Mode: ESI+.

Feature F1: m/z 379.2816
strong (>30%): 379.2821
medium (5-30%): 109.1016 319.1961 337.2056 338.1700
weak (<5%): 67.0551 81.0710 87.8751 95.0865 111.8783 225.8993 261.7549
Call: The ion is C21H40NaO4+. Another ion of the same compound would help confirm this. RT = 475 s

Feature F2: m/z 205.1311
strong (>30%): 178.1203 [C9H17NNaO+] 205.1312 [precursor]
medium (5-30%): 113.9637 131.9740 147.0805 196.1312
weak (<5%): 53.9094 84.9607 128.9489 198.0842
Call: Tentative composition C10H18N2NaO+. A better scan would help confirm this. Confidence 0.77. RT = 202 s

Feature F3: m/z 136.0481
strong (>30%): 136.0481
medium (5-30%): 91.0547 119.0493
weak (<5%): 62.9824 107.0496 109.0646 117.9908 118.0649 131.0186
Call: Tentative composition C4H7N3NaO+. Another ion of the same compound would help confirm this. RT = 18 s

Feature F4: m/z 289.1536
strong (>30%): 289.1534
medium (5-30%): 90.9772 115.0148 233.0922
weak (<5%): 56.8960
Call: Tentative composition C12H27NaO4P+. RT = 373 s

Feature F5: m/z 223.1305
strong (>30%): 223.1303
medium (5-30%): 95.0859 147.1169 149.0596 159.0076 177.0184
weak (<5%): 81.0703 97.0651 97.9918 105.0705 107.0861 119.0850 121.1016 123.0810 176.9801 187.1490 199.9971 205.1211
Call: Neutral losses: H2O to 205.1211. Low-mass fragments fit 97.0651 C6H9O+, 95.0859 C7H11+, 81.0703 C6H9+. RT = 254 s

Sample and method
Organism: Mus musculus
MS platform: Q Exactive
Preparation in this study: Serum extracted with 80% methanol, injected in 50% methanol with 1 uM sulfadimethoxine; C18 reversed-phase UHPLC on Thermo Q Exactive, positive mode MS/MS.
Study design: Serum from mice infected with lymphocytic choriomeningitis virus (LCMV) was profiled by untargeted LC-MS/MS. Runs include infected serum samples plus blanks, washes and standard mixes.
Run details: treatment: LCMV infection (lymphocytic choriomeningitis virus); extract: 80% methanol; material: blood serum; method: C18 RP UHPLC, Q Exactive, positive mode
Study: Lab Serum Samples 11122019
Keywords: Mouse, serum
